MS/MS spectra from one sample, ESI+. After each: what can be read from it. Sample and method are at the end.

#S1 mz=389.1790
m/z=155.0701, I=1.00 / m/z=173.0807, I=0.58 / m/z=149.0232, I=0.41, ion=C8H5O3+ / m/z=389.1793, I=0.28, ion=C18H29O9+ (precursor) / m/z=373.1853, I=0.27 / m/z=111.0443, I=0.24, ion=C6H7O2+ / m/z=217.1068, I=0.16, ion=C10H17O5+ / m/z=129.0546, I=0.11, ion=C6H9O3+ / m/z=156.0735, I=0.10 / m/z=83.0497, I=0.09, ion=C5H7O+
Result: [M+H]+ of C18H28O9; best candidate, uncertain: 1,4,7,14,17-pentaoxacyclotricosane-8,13,18,23-tetrone, O=C1CCCCC(=O)OCCOC(=O)CCCCC(=O)OCCOCCO1. Retention 4.7 min.
Chance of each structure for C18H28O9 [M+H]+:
0.64 1,4,7,14,17-pentaoxacyclotricosane-8,13,18,23-tetrone, O=C1CCCCC(=O)OCCOC(=O)CCCCC(=O)OCCOCCO1
0.36 not listed

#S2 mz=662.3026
m/z=155.0701, I=1.00 / m/z=219.0761, I=0.86, ion=C11H11N2O3+ / m/z=217.1067, I=0.75, ion=C10H17O5+ / m/z=149.0708, I=0.62, ion=C8H9N2O+ / m/z=365.1700, I=0.58 / m/z=193.0969, I=0.51, ion=C10H13N2O2+ / m/z=645.2758, I=0.46, ion=C31H41N4O11+ / m/z=173.0807, I=0.41 / m/z=259.1073, I=0.36 / m/z=111.0442, I=0.27, ion=C6H7O2+
Result: Tentative composition C31H44N5O11+. Retention 4.7 min.

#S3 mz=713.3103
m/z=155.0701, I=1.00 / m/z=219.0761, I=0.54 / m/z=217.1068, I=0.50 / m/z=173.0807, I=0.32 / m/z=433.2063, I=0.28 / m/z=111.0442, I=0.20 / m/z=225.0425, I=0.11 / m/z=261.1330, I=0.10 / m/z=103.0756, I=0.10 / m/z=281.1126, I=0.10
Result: Unknown. Retention 4.7 min.

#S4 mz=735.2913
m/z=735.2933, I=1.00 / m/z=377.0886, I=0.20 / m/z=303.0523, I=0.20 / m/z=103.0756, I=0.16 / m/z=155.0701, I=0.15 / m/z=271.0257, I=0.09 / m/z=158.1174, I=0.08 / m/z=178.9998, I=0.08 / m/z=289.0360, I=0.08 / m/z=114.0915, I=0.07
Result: Not annotated. Retention 4.7 min.

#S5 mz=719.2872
m/z=719.2877, I=1.00, ion=C31H52KO16+ (precursor) / m/z=103.0757, I=0.03, ion=C5H11O2+ / m/z=217.1067, I=0.03, ion=C10H17O5+ / m/z=155.0701, I=0.03 / m/z=149.0711, I=0.02 / m/z=225.0424, I=0.02, ion=C10H9O6+ / m/z=173.0811, I=0.02 / m/z=361.1169, I=0.02, ion=C15H21O10+ / m/z=251.0802, I=0.01 / m/z=89.0601, I=0.01, ion=C4H9O2+
Result: Tentative composition C31H52KO16+. Another ion of the same compound would help confirm this. Retention 4.7 min.

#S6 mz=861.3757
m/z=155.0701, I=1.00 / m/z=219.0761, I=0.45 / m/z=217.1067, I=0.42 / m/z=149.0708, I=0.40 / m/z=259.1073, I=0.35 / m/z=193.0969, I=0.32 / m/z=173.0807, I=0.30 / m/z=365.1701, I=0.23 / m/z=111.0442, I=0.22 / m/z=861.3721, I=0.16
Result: No confident match or formula. Retention 4.7 min.

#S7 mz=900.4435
m/z=155.0700, I=1.00 / m/z=173.0806, I=0.43 / m/z=217.1067, I=0.43, ion=C10H17O5+ / m/z=433.2061, I=0.28 / m/z=111.0442, I=0.17, ion=C6H7O2+ / m/z=389.1798, I=0.12 / m/z=649.3055, I=0.11, ion=C30H49O15+ / m/z=156.0734, I=0.09 / m/z=261.1328, I=0.08, ion=C12H21O6+ / m/z=434.2093, I=0.07
Result: C40H70NO21+; most likely C40H66O21 as [M+NH4]+. No structure assigned. Retention 4.7 min.

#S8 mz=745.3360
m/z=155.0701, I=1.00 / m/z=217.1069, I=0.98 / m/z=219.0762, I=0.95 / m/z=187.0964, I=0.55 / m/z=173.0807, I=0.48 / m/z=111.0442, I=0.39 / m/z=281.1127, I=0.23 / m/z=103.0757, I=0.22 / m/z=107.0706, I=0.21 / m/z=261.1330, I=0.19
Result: Fragments with one fitting formula: 107.0706 C4H11O3+. Formula candidates: C42H53N2O6S2+ (score 0.33, explains 100%). Retention 4.7 min.

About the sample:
Species: Homo sapiens
Acquired on: Q Exactive
Study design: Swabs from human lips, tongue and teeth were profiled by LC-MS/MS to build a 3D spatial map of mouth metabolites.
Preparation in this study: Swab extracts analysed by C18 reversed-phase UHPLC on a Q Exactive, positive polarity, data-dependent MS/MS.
Material: mouth swab
Method: C18 RP-UHPLC, Q Exactive, positive mode
Dataset: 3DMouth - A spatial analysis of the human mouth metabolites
